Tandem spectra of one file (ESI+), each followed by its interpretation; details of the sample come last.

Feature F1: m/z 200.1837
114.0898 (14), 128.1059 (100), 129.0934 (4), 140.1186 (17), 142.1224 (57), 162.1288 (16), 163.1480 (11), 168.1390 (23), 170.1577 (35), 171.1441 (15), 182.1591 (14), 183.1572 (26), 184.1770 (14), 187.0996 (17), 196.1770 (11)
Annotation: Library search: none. No formula scored well. Neutral losses: NH3 to 183.1572. It comes off at 350 s.

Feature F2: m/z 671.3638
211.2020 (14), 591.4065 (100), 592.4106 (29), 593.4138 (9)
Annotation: Best ion formula, uncertain: C29H60NaO13S+. This ion alone may not settle the call. It comes off at 351 s.
Fragment ions: 591.4065 = C29H60NaO10+ (loss of SO3)

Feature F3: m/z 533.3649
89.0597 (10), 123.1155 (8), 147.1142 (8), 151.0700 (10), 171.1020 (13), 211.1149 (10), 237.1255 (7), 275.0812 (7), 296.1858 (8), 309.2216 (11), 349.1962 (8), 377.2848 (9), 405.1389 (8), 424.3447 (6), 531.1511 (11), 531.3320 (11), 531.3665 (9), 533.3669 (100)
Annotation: Best ion formula, uncertain: C26H54NaO9+. This ion alone may not settle the call. It comes off at 353 s.

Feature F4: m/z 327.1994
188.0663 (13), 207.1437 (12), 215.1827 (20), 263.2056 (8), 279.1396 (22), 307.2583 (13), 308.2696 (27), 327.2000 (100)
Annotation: Best ion formula, uncertain: C18H31O3S+. This scan alone may not settle the call. It comes off at 355 s.

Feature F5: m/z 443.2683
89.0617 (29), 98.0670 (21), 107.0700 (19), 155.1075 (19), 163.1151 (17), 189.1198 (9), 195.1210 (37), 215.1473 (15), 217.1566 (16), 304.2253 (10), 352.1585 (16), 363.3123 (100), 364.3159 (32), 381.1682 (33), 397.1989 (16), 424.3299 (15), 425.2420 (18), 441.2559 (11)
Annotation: [M+H]+ of C20H42O8S; a weak lead is CCCCCCCCCCCCOCCOCCOCCOCCOS(=O)(=O)O or something close to it. Class: Organic sulfuric acids and derivatives. This scan alone may not settle the call. It comes off at 355 s.
Fragment ions: 107.0700 = C4H11O3+; 155.1075 = C9H15O2+; 163.1151 = C8H19OS+; 215.1473 = C12H23OS+; 217.1566 = C15H21O+; 363.3123 = C20H43O5+ (loss of SO3)
Chance of each structure for C20H42O8S [M+H]+: CCCCCCCCCCCCOCCOCCOCCOCCOS(=O)(=O)O, p=70%; something else, p=30%

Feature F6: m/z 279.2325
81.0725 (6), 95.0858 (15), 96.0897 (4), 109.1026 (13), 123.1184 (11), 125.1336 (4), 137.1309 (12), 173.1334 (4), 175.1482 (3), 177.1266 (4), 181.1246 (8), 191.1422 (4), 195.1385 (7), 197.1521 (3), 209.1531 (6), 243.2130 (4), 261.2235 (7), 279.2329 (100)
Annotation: Composition C18H31O2+; not identified further. This scan alone may not settle the call. It comes off at 356 s.

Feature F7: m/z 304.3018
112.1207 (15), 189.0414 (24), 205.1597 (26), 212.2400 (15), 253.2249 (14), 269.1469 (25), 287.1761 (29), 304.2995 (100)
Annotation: Best ion formula, uncertain: C21H38N+. This scan alone may not settle the call. Much of the strong signal is not assigned to this ion. It comes off at 356 s.

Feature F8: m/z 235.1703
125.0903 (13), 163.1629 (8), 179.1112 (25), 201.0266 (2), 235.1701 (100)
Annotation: Composition C15H23O2+; not identified further. This scan alone may not settle the call. It comes off at 356 s.

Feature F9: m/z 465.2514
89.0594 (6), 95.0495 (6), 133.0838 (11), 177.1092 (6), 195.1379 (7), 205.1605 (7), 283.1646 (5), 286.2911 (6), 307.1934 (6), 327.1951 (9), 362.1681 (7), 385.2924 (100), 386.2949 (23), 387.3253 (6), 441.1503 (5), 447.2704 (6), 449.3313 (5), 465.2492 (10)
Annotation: [M+Na]+ of C20H42O8S; a weak lead is CCCCCCCCCCCCOCCOCCOCCOCCOS(=O)(=O)O or something close to it. This scan alone may not settle the call. It comes off at 358 s.
Fragment ions: 89.0594 = C4H9O2+; 95.0495 = C6H7O+; 195.1379 = C12H19O2+; 205.1605 = C11H25OS+; 307.1934 = C15H31O4S+; 385.2924 = C20H42NaO5+ (loss of SO3); 465.2492 = C20H42NaO8S+ precursor
Chance of each structure for C20H42O8S [M+Na]+: CCCCCCCCCCCCOCCOCCOCCOCCOS(=O)(=O)O, p=56%; something else, p=44%

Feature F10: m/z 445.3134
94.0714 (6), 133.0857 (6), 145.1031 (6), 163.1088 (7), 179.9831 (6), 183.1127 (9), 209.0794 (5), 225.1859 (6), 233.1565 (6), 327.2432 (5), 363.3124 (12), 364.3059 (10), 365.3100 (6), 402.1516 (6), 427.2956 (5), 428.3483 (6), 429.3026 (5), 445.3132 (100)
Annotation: Best ion formula, uncertain: C22H46NaO7+. This ion alone may not settle the call. It comes off at 359 s.

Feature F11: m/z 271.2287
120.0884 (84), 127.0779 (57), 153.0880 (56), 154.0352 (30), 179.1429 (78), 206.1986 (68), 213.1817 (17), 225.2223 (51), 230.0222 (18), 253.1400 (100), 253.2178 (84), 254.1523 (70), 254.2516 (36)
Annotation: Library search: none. No formula scored well. Neutral losses: H2O to 253.2178, CH2O2 to 225.2223. It comes off at 361 s.

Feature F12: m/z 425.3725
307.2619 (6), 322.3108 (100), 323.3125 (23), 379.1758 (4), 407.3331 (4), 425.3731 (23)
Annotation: [M+H]+ of C25H48N2O3; a weak lead is CCCCCCCCC=CCCCCCCCC(=O)NCCC[N+](C)(C)CC(=O)[O-] or something close to it. It comes off at 361 s.
Fragment ions: 307.2619 = C20H35O2+; 322.3108 = C21H40NO+; 425.3731 = C25H49N2O3+ precursor
Chance of each structure for C25H48N2O3 [M+H]+: CCCCCCCCC=CCCCCCCCC(=O)NCCC[N+](C)(C)CC(=O)[O-], p=62%; something else, p=38%

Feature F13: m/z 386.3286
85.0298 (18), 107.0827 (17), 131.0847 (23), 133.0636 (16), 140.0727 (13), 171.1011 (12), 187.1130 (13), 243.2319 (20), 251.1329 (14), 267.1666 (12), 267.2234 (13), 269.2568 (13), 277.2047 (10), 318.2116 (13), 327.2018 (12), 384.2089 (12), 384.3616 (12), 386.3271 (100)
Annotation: Best ion formula, uncertain: C22H44NO4+. This scan alone may not settle the call. It comes off at 362 s.

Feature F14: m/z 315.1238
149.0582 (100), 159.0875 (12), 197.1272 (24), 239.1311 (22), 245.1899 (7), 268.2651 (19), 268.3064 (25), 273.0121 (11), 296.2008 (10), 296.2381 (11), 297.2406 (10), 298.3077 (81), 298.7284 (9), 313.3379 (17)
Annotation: Composition C18H19O5+; not identified further. This scan alone may not settle the call. Much of the strong signal is not assigned to this ion. It comes off at 364 s.

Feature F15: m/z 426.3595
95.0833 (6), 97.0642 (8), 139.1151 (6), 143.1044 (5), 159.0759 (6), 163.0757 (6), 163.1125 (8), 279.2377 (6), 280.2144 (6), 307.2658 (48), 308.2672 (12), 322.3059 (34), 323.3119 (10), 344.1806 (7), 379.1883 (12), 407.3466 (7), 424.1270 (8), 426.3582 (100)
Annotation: Best ion formula, uncertain: C25H48NO4+. This scan alone may not settle the call. It comes off at 364 s.

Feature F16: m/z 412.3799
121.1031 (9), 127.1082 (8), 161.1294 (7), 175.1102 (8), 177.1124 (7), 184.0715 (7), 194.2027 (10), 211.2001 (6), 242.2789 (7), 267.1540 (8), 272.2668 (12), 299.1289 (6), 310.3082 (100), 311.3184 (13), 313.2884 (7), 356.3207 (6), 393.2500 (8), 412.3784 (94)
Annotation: Best ion formula, uncertain: C25H50NO3+. This scan alone may not settle the call. It comes off at 364 s.
Fragment ions: 175.1102 = C12H15O+; 310.3082 = C20H40NO+; 313.2884 = C23H37+ (loss of C2H13NO3); 412.3784 = C25H50NO3+ precursor

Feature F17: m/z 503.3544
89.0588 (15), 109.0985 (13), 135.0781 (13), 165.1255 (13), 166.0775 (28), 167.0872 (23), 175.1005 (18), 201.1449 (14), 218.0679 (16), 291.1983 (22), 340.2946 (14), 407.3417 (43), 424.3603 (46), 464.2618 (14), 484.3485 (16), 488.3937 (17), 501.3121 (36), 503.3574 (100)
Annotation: Composition C25H52NaO8+; not identified further. This ion alone may not settle the call. Much of the strong signal is not assigned to this ion. It comes off at 365 s.

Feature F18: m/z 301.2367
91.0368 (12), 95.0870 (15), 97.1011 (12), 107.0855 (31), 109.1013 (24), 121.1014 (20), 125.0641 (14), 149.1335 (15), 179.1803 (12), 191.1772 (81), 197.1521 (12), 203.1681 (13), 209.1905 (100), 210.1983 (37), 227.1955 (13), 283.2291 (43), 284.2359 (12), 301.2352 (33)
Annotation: Ion C17H33O4+, likely [M+H]+ of C17H32O4; structure open. It comes off at 366 s.
Fragment ions: 97.1011 = C7H13+; 107.0855 = C8H11+; 109.1013 = C8H13+; 121.1014 = C9H13+; 149.1335 = C11H17+; 179.1803 = C13H23+; 197.1521 = C12H21O2+; 209.1905 = C14H25O+ (loss of C3H8O3); 301.2352 = C17H33O4+ precursor

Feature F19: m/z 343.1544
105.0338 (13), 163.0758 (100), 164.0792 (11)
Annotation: Tentatively Di(propylene glycol) dibenzoate, CC(COCC(C)OC(=O)c1ccccc1)OC(=O)c1ccccc1 (C20H22O5, [M+H]+). Class: Benzene and substituted derivatives. It comes off at 368 s.
Fragment ions: 105.0338 = C7H5O+; 163.0758 = C10H11O2+
Chance of each structure for C20H22O5 [M+H]+: Di(propylene glycol) dibenzoate, CC(COCC(C)OC(=O)c1ccccc1)OC(=O)c1ccccc1, p=61%; 2-(2-benzoyloxypropoxy)propyl benzoate, CC(COC(=O)c1ccccc1)OCC(C)OC(=O)c1ccccc1, p=11%; 3-(3-benzoyloxypropoxy)propyl benzoate, O=C(OCCCOCCCOC(=O)c1ccccc1)c1ccccc1, p=10%; 2-(1-benzoyloxypropan-2-yloxy)propyl benzoate, CC(COC(=O)c1ccccc1)OC(C)COC(=O)c1ccccc1, p=9%; something else, p=9%

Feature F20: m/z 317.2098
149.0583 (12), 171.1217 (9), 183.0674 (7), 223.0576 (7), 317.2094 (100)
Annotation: Composition C18H30NaO3+; not identified further. This ion alone may not settle the call. It comes off at 371 s.

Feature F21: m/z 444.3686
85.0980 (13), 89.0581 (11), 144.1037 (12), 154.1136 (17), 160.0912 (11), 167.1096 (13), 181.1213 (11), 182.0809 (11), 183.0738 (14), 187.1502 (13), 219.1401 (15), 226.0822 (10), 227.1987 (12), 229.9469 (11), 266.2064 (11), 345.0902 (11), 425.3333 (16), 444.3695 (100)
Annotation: Best ion formula, uncertain: C25H50NO5+. This scan alone may not settle the call. It comes off at 376 s.

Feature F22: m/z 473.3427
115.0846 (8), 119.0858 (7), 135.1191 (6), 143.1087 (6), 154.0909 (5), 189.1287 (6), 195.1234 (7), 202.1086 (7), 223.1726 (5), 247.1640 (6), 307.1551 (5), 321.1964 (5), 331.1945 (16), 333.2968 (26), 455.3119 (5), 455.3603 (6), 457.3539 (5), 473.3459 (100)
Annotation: Best ion formula, uncertain: C26H49O7+. This scan alone may not settle the call. It comes off at 378 s.

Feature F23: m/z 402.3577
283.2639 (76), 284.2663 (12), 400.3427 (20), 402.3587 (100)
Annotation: [M]+ of C23H48NO4; a weak lead is 2-hexadecanoyloxyethyl-bis(2-hydroxyethyl)-methylazanium, CCCCCCCCCCCCCCCC(=O)OCC[N+](C)(CCO)CCO or something close to it. This scan alone may not settle the call. It comes off at 378 s.
Fragment ions: 283.2639 = C18H35O2+; 402.3587 = C23H48NO4+ precursor
Chance of each structure: 2-hexadecanoyloxyethyl-bis(2-hydroxyethyl)-methylazanium, CCCCCCCCCCCCCCCC(=O)OCC[N+](C)(CCO)CCO as [M]+, p=64%; 2-[2-[2-(methylamino)ethoxy]ethoxy]ethyl hexadecanoate, CCCCCCCCCCCCCCCC(=O)OCCOCCOCCNC as [M+H]+, p=3%; something else, p=33%

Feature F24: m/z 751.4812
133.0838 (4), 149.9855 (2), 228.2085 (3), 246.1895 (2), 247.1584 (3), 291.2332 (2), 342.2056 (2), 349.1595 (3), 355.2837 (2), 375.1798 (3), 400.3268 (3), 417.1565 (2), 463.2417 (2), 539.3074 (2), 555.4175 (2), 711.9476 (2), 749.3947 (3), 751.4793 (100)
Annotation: Composition C36H72NaO14+; not identified further. This ion alone may not settle the call. It comes off at 379 s.

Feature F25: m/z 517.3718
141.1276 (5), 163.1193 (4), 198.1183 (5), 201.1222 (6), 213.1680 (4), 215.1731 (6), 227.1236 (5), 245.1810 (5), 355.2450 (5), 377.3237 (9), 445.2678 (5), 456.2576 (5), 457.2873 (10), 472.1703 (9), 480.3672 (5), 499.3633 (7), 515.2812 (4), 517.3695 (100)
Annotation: Best ion formula, uncertain: C26H54NaO8+. This ion alone may not settle the call. It comes off at 379 s.

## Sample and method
Sample origin: Homo sapiens
Mass spectrometer: maXis
Preparation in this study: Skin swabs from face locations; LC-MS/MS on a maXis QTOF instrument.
Treatment: Colgate facial cleanser
Time: day 1, 0 hours after first use
Material: facial skin swab
Data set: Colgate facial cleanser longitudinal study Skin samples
Keywords: Facial cleanser, skin, temporal
